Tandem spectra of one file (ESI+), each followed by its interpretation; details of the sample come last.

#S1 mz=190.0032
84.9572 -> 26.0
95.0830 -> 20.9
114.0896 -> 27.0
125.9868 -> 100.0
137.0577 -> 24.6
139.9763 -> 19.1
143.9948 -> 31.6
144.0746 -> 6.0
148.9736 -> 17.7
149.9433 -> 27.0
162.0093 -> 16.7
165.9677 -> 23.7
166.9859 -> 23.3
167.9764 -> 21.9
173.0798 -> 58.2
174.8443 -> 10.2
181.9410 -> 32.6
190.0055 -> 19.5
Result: Neutral losses: CO to 162.0093, CH2O2 + H2O to 125.9868. Retention 1.5 min.

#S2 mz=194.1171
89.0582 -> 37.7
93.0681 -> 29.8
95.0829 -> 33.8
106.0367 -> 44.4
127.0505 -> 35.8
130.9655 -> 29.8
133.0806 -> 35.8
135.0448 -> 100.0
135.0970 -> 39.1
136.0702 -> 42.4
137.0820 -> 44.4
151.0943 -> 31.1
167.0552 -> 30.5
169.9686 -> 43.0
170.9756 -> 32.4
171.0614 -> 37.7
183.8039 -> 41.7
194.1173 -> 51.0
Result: Ion C11H16NO2+, likely [M+H]+ of C11H15NO2; structure open. Some main peaks are unassigned, so the spectrum may be mixed. Retention 1.5 min.

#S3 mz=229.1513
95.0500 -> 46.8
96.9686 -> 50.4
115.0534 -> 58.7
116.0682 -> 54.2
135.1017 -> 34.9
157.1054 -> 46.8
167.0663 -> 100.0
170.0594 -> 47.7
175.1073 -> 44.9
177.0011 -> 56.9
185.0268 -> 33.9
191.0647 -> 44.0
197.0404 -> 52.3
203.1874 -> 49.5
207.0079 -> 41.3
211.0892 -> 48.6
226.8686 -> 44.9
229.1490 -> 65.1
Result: Small ions: 135.1017 C6H15O3+. Retention 2.0 min.

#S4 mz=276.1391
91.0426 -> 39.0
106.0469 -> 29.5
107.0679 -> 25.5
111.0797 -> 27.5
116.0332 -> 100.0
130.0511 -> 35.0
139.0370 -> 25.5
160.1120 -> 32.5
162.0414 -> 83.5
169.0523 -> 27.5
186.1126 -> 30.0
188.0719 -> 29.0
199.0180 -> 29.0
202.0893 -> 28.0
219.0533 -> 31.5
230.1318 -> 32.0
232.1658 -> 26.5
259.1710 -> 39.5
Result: Not annotated. Retention 2.1 min.

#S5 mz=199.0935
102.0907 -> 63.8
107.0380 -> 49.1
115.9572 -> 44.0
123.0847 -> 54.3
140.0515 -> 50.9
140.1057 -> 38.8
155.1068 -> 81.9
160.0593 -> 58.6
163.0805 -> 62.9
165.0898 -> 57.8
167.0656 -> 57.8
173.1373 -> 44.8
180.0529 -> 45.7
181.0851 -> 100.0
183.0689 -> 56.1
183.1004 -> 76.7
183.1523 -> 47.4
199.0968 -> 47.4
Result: No confident match or formula. Retention 2.2 min.

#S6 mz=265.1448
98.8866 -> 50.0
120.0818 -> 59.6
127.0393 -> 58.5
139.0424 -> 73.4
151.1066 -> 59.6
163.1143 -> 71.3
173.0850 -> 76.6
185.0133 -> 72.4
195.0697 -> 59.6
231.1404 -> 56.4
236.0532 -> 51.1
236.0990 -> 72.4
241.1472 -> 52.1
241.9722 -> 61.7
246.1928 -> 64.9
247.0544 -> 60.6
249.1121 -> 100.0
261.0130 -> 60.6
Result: Small ions: 127.0393 C6H7O3+. Retention 2.2 min.

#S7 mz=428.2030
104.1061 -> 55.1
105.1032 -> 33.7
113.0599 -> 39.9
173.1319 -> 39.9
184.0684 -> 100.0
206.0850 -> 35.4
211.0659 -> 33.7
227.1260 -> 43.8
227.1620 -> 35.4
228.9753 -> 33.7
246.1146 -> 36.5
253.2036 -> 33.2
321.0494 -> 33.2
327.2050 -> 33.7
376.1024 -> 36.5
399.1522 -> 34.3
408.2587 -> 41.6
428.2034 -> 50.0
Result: Small ions: 173.1319 C13H17+, 113.0599 C6H9O2+, 104.1061 C5H14NO+. Retention 2.7 min.

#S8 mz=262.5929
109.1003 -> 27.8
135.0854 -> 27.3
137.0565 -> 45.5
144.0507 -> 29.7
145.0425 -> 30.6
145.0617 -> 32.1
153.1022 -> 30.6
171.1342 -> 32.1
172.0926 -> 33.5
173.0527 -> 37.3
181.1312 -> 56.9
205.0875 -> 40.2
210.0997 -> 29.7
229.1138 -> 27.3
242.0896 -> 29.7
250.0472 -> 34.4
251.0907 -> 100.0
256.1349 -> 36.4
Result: Unassigned. Retention 2.7 min.

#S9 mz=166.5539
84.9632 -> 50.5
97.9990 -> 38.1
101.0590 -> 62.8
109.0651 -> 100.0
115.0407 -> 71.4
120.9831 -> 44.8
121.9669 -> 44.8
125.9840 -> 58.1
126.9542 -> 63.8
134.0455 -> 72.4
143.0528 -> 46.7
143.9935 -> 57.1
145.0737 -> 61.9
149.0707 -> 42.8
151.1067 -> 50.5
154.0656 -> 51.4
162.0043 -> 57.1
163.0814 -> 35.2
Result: No confident match or formula. Retention 2.8 min.

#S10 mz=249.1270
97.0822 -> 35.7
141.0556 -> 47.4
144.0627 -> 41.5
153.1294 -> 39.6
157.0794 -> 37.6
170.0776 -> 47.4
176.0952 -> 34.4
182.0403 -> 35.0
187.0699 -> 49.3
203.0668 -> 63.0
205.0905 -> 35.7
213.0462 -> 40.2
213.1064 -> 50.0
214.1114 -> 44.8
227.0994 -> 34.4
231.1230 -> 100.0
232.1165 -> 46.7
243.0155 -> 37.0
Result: Neutral losses: 2 H2O to 213.1064. Retention 2.8 min.

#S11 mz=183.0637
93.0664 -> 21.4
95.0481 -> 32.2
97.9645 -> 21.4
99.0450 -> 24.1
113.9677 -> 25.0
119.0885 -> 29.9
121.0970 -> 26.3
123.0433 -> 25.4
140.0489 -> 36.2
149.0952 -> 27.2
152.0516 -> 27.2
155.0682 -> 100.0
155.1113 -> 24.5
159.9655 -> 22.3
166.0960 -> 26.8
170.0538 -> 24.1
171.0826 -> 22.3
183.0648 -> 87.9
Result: Best ion formula, uncertain: C9H11O4+. Some main peaks are unassigned, so the spectrum may be mixed. Retention 2.8 min.

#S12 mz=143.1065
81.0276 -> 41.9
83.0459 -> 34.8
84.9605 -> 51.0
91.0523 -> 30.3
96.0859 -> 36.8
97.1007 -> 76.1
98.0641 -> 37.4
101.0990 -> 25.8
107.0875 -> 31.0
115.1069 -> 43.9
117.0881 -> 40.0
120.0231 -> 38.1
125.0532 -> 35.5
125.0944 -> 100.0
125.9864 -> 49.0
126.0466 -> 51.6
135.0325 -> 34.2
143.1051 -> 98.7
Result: Composition C8H15O2+; not identified further. Some main peaks are unassigned, so the spectrum may be mixed. Retention 2.9 min.

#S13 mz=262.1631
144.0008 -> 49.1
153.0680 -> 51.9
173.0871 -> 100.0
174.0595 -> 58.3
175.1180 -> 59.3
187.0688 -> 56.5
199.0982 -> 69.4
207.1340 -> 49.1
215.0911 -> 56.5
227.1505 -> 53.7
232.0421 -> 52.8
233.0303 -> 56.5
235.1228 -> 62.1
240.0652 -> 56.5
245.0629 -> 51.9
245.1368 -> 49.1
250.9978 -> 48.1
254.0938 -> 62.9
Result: Neutral losses: NH3 to 245.1368. Retention 2.9 min.

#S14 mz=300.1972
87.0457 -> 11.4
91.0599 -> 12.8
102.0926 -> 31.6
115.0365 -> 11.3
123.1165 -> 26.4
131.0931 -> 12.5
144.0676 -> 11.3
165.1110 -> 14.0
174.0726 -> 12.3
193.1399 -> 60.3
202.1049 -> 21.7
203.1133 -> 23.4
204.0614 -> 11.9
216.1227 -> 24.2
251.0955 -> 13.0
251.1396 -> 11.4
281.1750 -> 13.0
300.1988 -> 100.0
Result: Small ions: 123.1165 C9H15+. Retention 3.4 min.

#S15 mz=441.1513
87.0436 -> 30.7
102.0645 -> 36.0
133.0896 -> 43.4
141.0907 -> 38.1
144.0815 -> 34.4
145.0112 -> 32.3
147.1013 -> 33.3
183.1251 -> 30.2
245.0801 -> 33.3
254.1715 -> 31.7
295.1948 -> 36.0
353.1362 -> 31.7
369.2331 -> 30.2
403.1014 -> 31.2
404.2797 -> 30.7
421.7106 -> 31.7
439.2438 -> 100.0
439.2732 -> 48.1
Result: Best ion formula, uncertain: C22H26NaO8+. Another ion of the same compound would help confirm this. Some main peaks are unassigned, so the spectrum may be mixed. Retention 3.8 min.

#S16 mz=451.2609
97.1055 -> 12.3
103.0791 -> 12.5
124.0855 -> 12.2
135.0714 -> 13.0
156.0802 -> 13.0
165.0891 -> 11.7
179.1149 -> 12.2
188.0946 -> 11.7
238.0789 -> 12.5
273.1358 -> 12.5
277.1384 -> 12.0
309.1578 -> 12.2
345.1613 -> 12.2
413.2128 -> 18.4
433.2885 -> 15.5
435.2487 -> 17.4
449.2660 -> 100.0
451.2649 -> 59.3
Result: Small ions: 156.0802 C11H10N+. Retention 3.9 min.

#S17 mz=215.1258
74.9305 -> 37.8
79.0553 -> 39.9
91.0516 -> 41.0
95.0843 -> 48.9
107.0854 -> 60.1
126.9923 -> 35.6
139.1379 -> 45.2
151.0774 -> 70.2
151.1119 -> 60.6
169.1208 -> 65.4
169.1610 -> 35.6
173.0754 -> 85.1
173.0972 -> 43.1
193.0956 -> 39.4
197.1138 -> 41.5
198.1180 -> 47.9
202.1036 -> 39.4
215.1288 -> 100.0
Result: Best ion formula, uncertain: C11H19O4+. A better scan would help confirm this. Some main peaks are unassigned, so the spectrum may be mixed. Retention 3.9 min.

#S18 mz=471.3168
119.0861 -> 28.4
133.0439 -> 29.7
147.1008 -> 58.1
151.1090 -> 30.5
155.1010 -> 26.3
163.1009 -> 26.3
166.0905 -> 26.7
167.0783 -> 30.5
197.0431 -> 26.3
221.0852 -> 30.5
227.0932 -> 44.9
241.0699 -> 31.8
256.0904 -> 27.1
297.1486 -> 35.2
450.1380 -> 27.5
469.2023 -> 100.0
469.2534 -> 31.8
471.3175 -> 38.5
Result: Best ion formula, uncertain: C22H47O10+. A better scan would help confirm this. Some main peaks are unassigned, so the spectrum may be mixed. Retention 4.0 min.

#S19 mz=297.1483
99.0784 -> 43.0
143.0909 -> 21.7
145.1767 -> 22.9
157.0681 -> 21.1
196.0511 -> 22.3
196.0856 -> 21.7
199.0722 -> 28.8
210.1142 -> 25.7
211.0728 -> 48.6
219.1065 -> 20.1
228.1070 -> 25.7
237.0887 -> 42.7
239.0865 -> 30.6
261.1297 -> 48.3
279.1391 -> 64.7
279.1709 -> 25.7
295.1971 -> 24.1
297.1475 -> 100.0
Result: Best ion formula, uncertain: C19H21O3+. Some main peaks are unassigned, so the spectrum may be mixed. Retention 4.0 min.

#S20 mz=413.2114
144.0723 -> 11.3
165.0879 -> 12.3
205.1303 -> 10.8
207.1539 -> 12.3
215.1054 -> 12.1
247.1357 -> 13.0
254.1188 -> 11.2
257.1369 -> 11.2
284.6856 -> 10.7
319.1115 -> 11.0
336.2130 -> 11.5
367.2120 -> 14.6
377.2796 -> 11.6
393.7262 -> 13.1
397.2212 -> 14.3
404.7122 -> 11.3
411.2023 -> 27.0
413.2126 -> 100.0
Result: Best ion formula, uncertain: C20H32F2NaO5+. Another ion of the same compound would help confirm this. Retention 4.1 min.

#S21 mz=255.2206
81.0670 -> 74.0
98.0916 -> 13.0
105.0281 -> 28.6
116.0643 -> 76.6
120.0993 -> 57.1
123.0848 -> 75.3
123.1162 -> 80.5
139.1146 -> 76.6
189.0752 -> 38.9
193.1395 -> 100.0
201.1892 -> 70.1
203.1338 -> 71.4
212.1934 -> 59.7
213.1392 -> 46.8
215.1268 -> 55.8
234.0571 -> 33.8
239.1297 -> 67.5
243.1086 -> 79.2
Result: Neutral losses: 3 H2O to 201.1892. Retention 4.1 min.

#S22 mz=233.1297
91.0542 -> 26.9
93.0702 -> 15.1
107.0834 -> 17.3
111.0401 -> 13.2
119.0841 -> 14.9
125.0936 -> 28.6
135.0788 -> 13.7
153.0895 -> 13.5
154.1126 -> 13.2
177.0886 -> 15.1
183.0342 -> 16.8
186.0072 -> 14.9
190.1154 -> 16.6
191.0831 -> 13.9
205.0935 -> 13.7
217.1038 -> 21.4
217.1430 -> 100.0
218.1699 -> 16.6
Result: Neutral losses: C3H6 to 191.0831. Small ions: 93.0702 C7H9+, 91.0542 C7H7+. Retention 4.4 min.

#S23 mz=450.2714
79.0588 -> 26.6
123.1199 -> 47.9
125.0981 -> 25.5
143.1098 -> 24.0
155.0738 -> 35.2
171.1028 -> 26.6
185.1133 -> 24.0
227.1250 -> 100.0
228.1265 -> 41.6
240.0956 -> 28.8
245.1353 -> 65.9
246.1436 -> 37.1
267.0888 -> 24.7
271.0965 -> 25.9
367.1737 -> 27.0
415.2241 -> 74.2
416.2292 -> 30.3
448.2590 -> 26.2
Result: Best ion formula, uncertain: C21H40NO9+. A better scan would help confirm this. Some main peaks are unassigned, so the spectrum may be mixed. Retention 4.5 min.

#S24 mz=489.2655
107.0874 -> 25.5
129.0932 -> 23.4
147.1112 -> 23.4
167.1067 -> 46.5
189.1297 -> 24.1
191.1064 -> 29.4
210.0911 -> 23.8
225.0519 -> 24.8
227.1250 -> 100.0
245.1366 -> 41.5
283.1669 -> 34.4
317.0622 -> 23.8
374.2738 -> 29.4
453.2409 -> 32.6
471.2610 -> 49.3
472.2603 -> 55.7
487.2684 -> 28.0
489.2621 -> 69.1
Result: Small ions: 147.1112 C6H15N2O2+. Retention 4.5 min.

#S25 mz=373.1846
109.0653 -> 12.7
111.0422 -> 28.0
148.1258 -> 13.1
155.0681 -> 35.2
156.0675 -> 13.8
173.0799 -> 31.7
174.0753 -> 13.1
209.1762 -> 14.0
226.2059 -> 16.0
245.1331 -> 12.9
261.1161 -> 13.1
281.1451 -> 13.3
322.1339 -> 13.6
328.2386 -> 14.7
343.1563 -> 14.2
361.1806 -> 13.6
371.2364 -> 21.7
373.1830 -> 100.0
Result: Best ion formula, uncertain: C18H29O8+. Some main peaks are unassigned, so the spectrum may be mixed. Retention 4.8 min.

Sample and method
Sample origin: Homo sapiens
Acquired on: maXis
Clinical group: healthy
Material: skin swab, middle finger
Method: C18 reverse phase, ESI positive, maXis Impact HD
Extract: ethanol-water (1:1)
Project: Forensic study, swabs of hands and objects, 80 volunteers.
